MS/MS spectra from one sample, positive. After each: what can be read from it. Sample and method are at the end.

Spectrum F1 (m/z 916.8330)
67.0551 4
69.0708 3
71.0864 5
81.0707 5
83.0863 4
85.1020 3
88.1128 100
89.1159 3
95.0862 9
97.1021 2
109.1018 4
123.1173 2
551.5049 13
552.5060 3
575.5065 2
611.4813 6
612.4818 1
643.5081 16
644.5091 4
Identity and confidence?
Fragments with one fitting formula: 95.0862 C7H11+, 88.1128 C5H14N+, 81.0707 C6H9+, 71.0864 C5H11+. Formula: undetermined. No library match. Eluted at 16.3 min.

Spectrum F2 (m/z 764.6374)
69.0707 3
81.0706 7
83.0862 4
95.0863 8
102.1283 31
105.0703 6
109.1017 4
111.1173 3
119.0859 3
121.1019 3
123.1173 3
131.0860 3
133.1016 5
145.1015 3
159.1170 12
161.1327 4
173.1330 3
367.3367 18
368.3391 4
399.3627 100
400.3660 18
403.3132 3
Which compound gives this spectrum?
Fragments with one fitting formula: 105.0703 C8H9+, 102.1283 C6H16N+, 95.0863 C7H11+, 81.0706 C6H9+. Formula: undetermined. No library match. Eluted at 16.3 min.

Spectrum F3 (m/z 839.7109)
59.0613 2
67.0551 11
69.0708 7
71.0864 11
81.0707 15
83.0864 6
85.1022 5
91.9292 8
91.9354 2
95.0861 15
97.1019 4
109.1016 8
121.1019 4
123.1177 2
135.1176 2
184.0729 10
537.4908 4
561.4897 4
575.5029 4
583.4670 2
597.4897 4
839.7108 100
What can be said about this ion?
Fragments with one fitting formula: 135.1176 C10H15+, 123.1177 C9H15+, 121.1019 C9H13+, 109.1016 C8H13+, 97.1019 C7H13+, 95.0861 C7H11+, 85.1022 C6H13+, 83.0864 C6H11+, 81.0707 C6H9+, 71.0864 C5H11+, 69.0708 C5H9+, 67.0551 C5H7+, 59.0613 C2H7N2+. Formula: undetermined. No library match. Eluted at 16.4 min.

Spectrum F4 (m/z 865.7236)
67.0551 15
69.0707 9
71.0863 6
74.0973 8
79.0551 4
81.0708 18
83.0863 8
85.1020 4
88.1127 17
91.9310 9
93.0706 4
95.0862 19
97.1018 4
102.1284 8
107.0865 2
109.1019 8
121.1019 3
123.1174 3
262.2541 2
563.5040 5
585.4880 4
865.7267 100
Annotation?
C54H98NaO6+; most likely C54H98O6 as [M+Na]+. No structure assigned. Estimated probability 0.92. Eluted at 16.3 min.
Fragment ions: 67.0551 C5H7+ | 69.0707 C5H9+ | 71.0863 C5H11+ | 79.0551 C6H7+ | 81.0708 C6H9+ | 83.0863 C6H11+ | 85.1020 C6H13+ | 93.0706 C7H9+ | 95.0862 C7H11+ | 97.1018 C7H13+ | 107.0865 C8H11+ | 109.1019 C8H13+ | 121.1019 C9H13+ | 123.1174 C9H15+ | 865.7267 precursor

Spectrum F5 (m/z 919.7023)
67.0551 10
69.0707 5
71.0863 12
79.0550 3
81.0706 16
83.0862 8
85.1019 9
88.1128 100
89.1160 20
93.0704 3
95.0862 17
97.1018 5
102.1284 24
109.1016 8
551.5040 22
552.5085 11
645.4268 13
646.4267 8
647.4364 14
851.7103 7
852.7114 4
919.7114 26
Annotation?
Fragments with one fitting formula: 109.1016 C8H13+, 102.1284 C6H16N+, 95.0862 C7H11+, 88.1128 C5H14N+, 85.1019 C6H13+, 83.0862 C6H11+, 81.0706 C6H9+, 71.0863 C5H11+, 67.0551 C5H7+. Formula: undetermined. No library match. Eluted at 16.3 min.

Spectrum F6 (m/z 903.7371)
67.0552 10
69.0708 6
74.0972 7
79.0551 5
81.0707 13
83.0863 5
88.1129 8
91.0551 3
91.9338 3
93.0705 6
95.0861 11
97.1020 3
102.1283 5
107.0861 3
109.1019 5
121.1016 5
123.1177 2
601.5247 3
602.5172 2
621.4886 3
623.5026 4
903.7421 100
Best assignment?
C57H100NaO6+; most likely C57H100O6 as [M+Na]+. No structure assigned. Estimated probability 0.75. Eluted at 16.3 min.
Fragment ions: 67.0552 C5H7+ | 69.0708 C5H9+ | 79.0551 C6H7+ | 81.0707 C6H9+ | 83.0863 C6H11+ | 91.0551 C7H7+ | 93.0705 C7H9+ | 95.0861 C7H11+ | 97.1020 C7H13+ | 107.0861 C8H11+ | 109.1019 C8H13+ | 121.1016 C9H13+ | 123.1177 C9H15+ | 903.7421 precursor

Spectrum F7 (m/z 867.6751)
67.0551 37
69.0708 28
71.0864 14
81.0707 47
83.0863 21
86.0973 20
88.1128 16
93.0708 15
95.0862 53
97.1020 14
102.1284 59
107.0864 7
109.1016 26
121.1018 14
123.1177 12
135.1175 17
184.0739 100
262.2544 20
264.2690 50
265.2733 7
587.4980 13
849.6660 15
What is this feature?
Mass differences fit H2O to 849.6660. Fragments with one fitting formula: 135.1175 C10H15+, 123.1177 C9H15+, 121.1018 C9H13+, 109.1016 C8H13+, 107.0864 C8H11+, 102.1284 C6H16N+, 97.1020 C7H13+, 95.0862 C7H11+, 93.0708 C7H9+, 88.1128 C5H14N+, 86.0973 C5H12N+, 83.0863 C6H11+, 81.0707 C6H9+, 71.0864 C5H11+, 69.0708 C5H9+, 67.0551 C5H7+. Formula: undetermined. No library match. Eluted at 16.4 min.

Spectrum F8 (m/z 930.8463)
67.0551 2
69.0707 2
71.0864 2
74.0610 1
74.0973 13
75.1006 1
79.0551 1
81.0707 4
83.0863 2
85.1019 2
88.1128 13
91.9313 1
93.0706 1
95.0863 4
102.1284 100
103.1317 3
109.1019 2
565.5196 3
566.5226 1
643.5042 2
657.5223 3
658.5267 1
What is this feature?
Ion formula probably C59H112NO6+. A better scan would help confirm this. Estimated probability 0.89. Eluted at 16.3 min.
Fragment ions: 95.0863 C7H11+

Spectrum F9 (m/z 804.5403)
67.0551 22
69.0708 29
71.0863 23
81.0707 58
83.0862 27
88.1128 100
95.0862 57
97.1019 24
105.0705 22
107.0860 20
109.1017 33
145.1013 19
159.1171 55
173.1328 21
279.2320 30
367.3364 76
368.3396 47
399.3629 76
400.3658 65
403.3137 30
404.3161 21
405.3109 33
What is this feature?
Fragments with one fitting formula: 109.1017 C8H13+, 107.0860 C8H11+, 105.0705 C8H9+, 97.1019 C7H13+, 95.0862 C7H11+, 88.1128 C5H14N+, 83.0862 C6H11+, 81.0707 C6H9+, 71.0863 C5H11+, 69.0708 C5H9+, 67.0551 C5H7+. Formula: undetermined. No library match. Eluted at 16.2 min.

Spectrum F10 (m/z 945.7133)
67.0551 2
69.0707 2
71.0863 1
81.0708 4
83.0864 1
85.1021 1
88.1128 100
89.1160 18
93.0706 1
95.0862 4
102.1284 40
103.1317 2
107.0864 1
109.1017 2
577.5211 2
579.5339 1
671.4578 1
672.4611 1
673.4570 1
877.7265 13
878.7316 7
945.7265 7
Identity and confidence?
Fragments with one fitting formula: 102.1284 C6H16N+, 88.1128 C5H14N+. Formula: undetermined. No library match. Eluted at 16.4 min.

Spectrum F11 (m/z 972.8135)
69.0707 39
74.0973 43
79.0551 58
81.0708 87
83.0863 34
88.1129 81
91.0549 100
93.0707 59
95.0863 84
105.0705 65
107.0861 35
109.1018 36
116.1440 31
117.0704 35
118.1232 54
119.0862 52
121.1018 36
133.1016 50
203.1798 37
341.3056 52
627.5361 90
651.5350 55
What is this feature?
Fragments with one fitting formula: 133.1016 C10H13+, 121.1018 C9H13+, 119.0862 C9H11+, 118.1232 C6H16NO+, 117.0704 C9H9+, 116.1440 C7H18N+, 109.1018 C8H13+, 107.0861 C8H11+, 105.0705 C8H9+, 95.0863 C7H11+, 93.0707 C7H9+, 91.0549 C7H7+, 88.1129 C5H14N+, 83.0863 C6H11+, 81.0708 C6H9+, 79.0551 C6H7+, 74.0973 C4H12N+, 69.0707 C5H9+. Possible markers: 91.0549 (benzyl or tropylium). Formula: undetermined. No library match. Eluted at 16.2 min.

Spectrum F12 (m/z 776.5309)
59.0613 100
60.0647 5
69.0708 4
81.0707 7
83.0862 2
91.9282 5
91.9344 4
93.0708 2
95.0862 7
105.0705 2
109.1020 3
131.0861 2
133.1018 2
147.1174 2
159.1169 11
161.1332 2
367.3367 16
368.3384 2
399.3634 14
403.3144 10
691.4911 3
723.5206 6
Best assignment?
Fragments with one fitting formula: 95.0862 C7H11+, 81.0707 C6H9+, 59.0613 C2H7N2+. Formula: undetermined. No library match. Eluted at 16.3 min.

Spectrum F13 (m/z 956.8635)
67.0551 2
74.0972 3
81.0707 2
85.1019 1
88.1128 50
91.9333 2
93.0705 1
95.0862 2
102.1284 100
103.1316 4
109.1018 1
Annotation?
Ion formula probably C61H114NO6+. A better scan would help confirm this. Estimated probability 0.81. Eluted at 16.4 min.

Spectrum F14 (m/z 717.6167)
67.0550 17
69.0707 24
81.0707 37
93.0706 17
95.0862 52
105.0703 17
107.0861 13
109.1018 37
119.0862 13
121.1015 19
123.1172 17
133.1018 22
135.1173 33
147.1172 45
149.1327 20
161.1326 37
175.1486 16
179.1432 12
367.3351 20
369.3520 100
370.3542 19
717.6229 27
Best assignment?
Fragments with one fitting formula: 135.1173 C10H15+, 133.1018 C10H13+, 123.1172 C9H15+, 121.1015 C9H13+, 119.0862 C9H11+, 109.1018 C8H13+, 107.0861 C8H11+, 105.0703 C8H9+, 95.0862 C7H11+, 93.0706 C7H9+, 81.0707 C6H9+, 69.0707 C5H9+, 67.0550 C5H7+. Formula candidates: C49H81O3+ (score 0.43, explains 96%). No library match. Eluted at 16.4 min.

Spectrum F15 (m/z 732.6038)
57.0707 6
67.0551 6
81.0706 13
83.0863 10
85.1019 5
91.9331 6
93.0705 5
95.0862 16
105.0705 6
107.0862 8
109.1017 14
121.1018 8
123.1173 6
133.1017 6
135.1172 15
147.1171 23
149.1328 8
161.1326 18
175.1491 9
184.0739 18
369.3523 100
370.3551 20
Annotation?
Fragments with one fitting formula: 133.1017 C10H13+, 123.1173 C9H15+, 121.1018 C9H13+, 109.1017 C8H13+, 107.0862 C8H11+, 105.0705 C8H9+, 95.0862 C7H11+, 93.0705 C7H9+, 83.0863 C6H11+, 81.0706 C6H9+, 67.0551 C5H7+, 57.0707 C4H9+. Formula: undetermined. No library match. Eluted at 16.4 min.

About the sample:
Sample origin: Homo sapiens
Acquired on: Q-Exactive
Preparation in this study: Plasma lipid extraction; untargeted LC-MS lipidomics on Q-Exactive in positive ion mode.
Material: plasma
Method: positive mode LC-MS, Q-Exactive
Clinical group: normal control
Dataset: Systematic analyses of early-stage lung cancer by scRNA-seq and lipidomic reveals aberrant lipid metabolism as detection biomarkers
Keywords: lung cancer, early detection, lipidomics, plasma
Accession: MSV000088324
